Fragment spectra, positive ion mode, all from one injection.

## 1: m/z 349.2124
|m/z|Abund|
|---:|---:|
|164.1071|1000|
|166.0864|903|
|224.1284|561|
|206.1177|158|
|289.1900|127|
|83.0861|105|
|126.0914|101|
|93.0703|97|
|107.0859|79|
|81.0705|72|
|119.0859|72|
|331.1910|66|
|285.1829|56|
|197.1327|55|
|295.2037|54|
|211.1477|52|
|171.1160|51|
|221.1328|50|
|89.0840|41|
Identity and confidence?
C19H29N2O4+; most likely C19H28N2O4 as [M+H]+. No structure assigned. This scan alone may not settle the call. Eluted at 3.9 min.
Assigned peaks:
81.0705 C6H9+
83.0861 C6H11+
93.0703 C7H9+
107.0859 C8H11+
119.0859 C9H11+
126.0914 C7H12NO+
164.1071 C10H14NO+
166.0864 C9H12NO2+
197.1327 C15H17+
206.1177 C12H16NO2+
211.1477 C16H19+
221.1328 C17H17+
224.1284 C12H18NO3+

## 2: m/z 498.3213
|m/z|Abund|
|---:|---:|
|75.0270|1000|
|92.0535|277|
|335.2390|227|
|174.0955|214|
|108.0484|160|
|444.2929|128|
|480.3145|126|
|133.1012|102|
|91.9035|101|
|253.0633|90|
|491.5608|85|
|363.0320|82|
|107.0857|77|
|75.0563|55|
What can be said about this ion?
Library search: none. No confident formula. By mass alone: 133.1012 C10H13+, 107.0857 C8H11+. Eluted at 4.1 min.

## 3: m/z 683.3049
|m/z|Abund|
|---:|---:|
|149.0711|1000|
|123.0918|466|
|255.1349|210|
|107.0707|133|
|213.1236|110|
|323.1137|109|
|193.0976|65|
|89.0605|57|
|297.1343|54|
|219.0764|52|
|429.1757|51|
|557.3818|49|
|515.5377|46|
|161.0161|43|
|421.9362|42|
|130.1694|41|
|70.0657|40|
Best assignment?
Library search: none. Candidate ion formulas, none certain: C31H48N4O11P+ (score 0.09, explains 77%). By mass alone: 123.0918 C7H11N2+, 107.0707 C4H11O3+. Eluted at 4.2 min.

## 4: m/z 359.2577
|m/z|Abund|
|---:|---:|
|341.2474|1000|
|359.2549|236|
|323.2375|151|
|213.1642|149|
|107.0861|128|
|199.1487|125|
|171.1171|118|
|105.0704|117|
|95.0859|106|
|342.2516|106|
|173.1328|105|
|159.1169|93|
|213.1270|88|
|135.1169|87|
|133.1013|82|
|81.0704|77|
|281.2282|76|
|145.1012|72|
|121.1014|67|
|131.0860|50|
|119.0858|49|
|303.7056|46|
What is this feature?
[M+H-2H2O]+ of C23H38O5; best candidate, uncertain: Norcholic acid, CC(CC(=O)O)C1CCC2C3C(O)CC4CC(O)CCC4(C)C3CC(O)C12C. Class: Steroids and steroid derivatives. Eluted at 4.6 min.
Chance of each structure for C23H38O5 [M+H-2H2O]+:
Norcholic acid, CC(CC(=O)O)C1CCC2C3C(O)CC4CC(O)CCC4(C)C3CC(O)C12C: 0.52
Noravicholic acid, CC(CC(=O)O)C1C(O)CC2C3C(O)CC4CC(O)CCC4(C)C3CCC21C: 0.05
not listed: 0.43
Assigned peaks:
81.0704 C6H9+
95.0859 C7H11+
105.0704 C8H9+
107.0861 C8H11+
119.0858 C9H11+
121.1014 C9H13+
131.0860 C10H11+
133.1013 C10H13+
135.1169 C10H15+
145.1012 C11H13+
159.1169 C12H15+
171.1171 C13H15+
173.1328 C13H17+
199.1487 C15H19+
213.1270 C15H17O+
213.1642 C16H21+
323.2375 C23H31O+
341.2474 C23H33O2+
359.2549 C23H35O3+ (precursor)

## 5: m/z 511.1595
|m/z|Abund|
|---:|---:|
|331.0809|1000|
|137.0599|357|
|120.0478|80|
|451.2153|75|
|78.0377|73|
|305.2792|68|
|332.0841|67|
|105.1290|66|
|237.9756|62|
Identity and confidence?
C27H27O10+; most likely C27H26O10 as [M+H]+. No structure assigned. Eluted at 4.9 min.

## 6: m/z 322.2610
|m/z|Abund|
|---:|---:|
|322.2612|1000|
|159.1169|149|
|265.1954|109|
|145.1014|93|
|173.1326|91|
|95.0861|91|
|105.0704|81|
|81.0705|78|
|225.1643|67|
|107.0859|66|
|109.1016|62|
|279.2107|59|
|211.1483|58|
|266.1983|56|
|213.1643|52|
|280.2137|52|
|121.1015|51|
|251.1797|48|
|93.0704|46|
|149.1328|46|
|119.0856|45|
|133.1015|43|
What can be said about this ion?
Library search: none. No confident formula. Precursor loses C4H8 to 266.1983. By mass alone: 121.1015 C9H13+, 119.0856 C9H11+, 109.1016 C8H13+, 107.0859 C8H11+, 105.0704 C8H9+, 95.0861 C7H11+, 93.0704 C7H9+, 81.0705 C6H9+. Eluted at 5.8 min.

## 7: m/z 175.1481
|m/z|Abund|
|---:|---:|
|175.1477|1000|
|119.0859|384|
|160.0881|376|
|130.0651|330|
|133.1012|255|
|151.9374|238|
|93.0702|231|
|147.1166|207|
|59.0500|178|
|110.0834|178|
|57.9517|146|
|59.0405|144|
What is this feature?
Best ion formula, uncertain: C13H19+. Eluted at 6.3 min.

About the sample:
Source: Rattus norvegicus
Mass spectrometer: Q Exactive
Study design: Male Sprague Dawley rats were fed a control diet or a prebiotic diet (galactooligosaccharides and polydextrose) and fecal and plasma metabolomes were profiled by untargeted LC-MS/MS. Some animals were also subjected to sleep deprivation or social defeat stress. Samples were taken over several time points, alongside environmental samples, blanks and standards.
Run details: sleep: ad libitum; extract: methanol-water methanol-water (1:1); method: C18 reverse phase, positive mode, Q Exactive; treatment: prebiotic diet (GOS and polydextrose); latitude and longitude as deposited: 42.06 N, 87.67 W; time: time point 3; strain: Sprague Dawley; material: feces
Dataset: ONR Primary - Stool and Plasma
Repository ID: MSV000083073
